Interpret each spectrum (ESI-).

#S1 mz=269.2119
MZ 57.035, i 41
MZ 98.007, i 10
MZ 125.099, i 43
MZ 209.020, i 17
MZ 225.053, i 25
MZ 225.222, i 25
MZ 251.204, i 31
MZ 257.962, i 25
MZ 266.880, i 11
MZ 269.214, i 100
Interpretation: Neutral losses: CO2 to 225.222. Formula: undetermined. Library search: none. The spectrum may be mixed. Eluted at 16.0 min. Energy setting: 20.

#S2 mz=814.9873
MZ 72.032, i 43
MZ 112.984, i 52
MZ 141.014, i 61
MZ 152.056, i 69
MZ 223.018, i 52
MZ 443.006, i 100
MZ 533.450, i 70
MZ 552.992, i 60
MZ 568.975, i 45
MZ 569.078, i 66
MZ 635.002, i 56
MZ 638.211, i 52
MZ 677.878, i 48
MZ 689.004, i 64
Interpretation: Formula: undetermined. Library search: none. Eluted at 16.0 min. Energy setting: 20.

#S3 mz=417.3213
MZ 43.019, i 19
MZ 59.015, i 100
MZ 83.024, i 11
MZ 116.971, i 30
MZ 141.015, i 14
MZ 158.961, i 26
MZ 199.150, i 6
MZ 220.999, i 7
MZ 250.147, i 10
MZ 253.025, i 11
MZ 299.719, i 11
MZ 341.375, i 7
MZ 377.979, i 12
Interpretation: Formula: undetermined. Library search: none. Eluted at 16.1 min. Energy setting: 20.

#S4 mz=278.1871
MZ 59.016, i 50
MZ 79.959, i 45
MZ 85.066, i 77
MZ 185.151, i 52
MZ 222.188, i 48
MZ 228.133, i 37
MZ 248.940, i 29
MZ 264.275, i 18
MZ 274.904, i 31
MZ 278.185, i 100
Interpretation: Candidate ion formulas, none certain: C15H24N3O2-, score 0.24. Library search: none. Eluted at 17.2 min. Energy setting: 20.

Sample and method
Source given for the study: Mesocricetus auratus
MS platform: Agilent 6545 QTOF
This injection: chromatography: Reversed phase; Agilent InfinityLab Poroshell 120 EC-C18 (100 x 3mm,2.7um); material: Brain
Project: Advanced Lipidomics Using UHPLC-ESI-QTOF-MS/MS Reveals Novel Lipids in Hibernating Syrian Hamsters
